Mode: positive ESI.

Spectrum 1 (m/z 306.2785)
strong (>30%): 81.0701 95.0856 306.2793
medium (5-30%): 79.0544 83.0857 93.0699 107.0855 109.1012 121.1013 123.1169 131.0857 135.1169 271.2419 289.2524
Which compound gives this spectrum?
Tentatively the lipid FA 20:3 amide (C20H35NO, [M+H]+). tR 390 s.
Peak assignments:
  306.2793: C20H36NO+ (precursor)
  289.2524: C20H33O+ (loss of NH3)
  271.2419: C20H31+ (loss of H2O + NH3)
  135.1169: C10H15+ (loss of C10H21NO)
  131.0857: C10H11+ (loss of C10H25NO)
  123.1169: C9H15+ (loss of C11H21NO)
  121.1013: C9H13+ (loss of C11H23NO)
  109.1012: C8H13+ (loss of C12H23NO)
  107.0855: C8H11+ (loss of C12H25NO)
  95.0856: C7H11+
  93.0699: C7H9+
  83.0857: C6H11+
  81.0701: C6H9+
  79.0544: C6H7+

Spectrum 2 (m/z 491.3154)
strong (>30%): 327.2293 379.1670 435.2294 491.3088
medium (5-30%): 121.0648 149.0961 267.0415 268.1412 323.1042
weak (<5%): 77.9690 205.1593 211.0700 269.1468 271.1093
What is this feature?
Ion formula probably C30H44NaO4+. This ion alone may not settle the call. tR 396 s.
Peak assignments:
  491.3088: C30H44NaO4+ (precursor)
  327.2293: C20H32NaO2+ (loss of C10H12O2)
  149.0961: C10H13O+
  121.0648: C8H9O+

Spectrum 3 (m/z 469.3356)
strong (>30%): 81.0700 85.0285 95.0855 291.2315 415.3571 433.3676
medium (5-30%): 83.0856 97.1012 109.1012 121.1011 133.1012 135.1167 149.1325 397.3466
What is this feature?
Low-mass fragments fit 149.1325 C11H17+, 135.1167 C10H15+, 133.1012 C10H13+, 121.1011 C9H13+, 109.1012 C8H13+, 97.1012 C7H13+, 95.0855 C7H11+, 85.0285 C4H5O2+, 83.0856 C6H11+, 81.0700 C6H9+. No confident formula. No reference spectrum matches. tR 401 s.

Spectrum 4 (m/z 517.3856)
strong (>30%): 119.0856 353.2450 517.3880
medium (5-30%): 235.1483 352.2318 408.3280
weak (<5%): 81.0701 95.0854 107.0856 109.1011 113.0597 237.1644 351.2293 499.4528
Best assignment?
Ion formula probably C30H54NaO5+. This ion alone may not settle the call. tR 413 s.

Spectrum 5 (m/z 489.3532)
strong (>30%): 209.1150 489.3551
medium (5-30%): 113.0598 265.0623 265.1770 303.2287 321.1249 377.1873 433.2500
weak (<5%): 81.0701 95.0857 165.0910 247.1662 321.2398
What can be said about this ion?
Ion C28H50NaO5+, likely [M+Na]+ of C28H50O5; structure open. A better scan would help confirm this. tR 415 s.
Peak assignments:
  489.3551: C28H50NaO5+ (precursor)
  321.2398: C18H34NaO3+ (loss of C10H16O2)
  303.2287: C18H32NaO2+ (loss of C10H18O3)
  265.1770: C14H26NaO3+
  247.1662: C14H24NaO2+
  209.1150: C10H18NaO3+
  165.0910: C10H13O2+
  113.0598: C6H9O2+
  95.0857: C7H11+
  81.0701: C6H9+

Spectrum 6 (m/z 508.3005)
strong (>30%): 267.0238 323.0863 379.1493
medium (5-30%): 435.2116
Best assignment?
Candidate ion formulas, none certain: C26H42N3O7+, score 0.15. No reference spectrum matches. tR 417 s.

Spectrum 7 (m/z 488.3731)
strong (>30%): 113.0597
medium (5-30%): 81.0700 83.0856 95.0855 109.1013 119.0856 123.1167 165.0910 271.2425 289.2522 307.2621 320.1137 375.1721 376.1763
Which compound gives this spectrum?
Ion C30H50NO4+, likely [M+NH4]+ of C30H46O4; structure open. tR 421 s.
Peak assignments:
  307.2621: C20H35O2+ (loss of C10H15NO2)
  289.2522: C20H33O+ (loss of C10H17NO3)
  271.2425: C20H31+
  165.0910: C10H13O2+
  123.1167: C9H15+
  119.0856: C9H11+
  113.0597: C6H9O2+
  109.1013: C8H13+
  95.0855: C7H11+
  83.0856: C6H11+
  81.0700: C6H9+

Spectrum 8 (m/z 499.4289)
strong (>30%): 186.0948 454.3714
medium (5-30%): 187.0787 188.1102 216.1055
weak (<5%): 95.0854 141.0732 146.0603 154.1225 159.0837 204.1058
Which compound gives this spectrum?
Precursor loses C2H7N to 454.3714. Candidate ion formulas, none certain: C29H59N2O2S+, score 0.46. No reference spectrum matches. tR 449 s.

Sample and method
Organism or sample type: Homo sapiens
Mass spectrometer: Q Exactive
Study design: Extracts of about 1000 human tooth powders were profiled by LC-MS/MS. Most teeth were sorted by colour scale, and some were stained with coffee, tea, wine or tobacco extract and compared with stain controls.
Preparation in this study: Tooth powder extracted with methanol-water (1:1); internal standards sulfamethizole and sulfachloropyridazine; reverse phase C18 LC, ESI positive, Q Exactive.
Run details: method: C18 reverse phase, ESI positive, Q Exactive; extract: methanol-water (1:1); clinical group: no disease reported; material: tooth powder
Data set: phase2 1000 teeth
